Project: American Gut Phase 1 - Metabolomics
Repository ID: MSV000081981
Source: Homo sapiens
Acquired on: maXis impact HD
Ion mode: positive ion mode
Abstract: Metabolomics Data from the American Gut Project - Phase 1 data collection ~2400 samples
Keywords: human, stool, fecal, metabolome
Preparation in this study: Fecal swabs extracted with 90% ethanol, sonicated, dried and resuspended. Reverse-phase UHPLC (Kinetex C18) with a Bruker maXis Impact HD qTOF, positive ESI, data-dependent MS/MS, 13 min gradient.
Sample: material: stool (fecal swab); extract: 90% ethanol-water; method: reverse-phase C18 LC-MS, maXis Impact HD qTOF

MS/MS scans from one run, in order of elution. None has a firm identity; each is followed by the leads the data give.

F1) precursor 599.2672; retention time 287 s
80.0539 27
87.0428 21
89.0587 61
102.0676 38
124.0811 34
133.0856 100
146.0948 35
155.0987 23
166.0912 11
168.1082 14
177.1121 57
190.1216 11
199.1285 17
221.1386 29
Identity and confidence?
Low-mass fragments fit 89.0587 C4H9O2+. Often a marker: 89.0587 (polyethylene glycol unit); isomers are possible.

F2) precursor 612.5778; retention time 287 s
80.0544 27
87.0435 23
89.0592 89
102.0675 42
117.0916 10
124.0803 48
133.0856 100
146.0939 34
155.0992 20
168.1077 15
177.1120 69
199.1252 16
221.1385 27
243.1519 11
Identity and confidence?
Low-mass fragments fit 117.0916 C6H13O2+, 89.0592 C4H9O2+, 87.0435 C4H7O2+. Often a marker: 89.0592 (polyethylene glycol unit); isomers are possible.

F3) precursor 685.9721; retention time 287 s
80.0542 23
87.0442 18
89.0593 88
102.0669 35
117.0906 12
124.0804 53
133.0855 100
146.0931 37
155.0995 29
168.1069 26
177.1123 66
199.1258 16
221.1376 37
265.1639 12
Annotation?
Low-mass fragments fit 89.0593 C4H9O2+, 87.0442 C4H7O2+. Often a marker: 89.0593 (polyethylene glycol unit); isomers are possible.
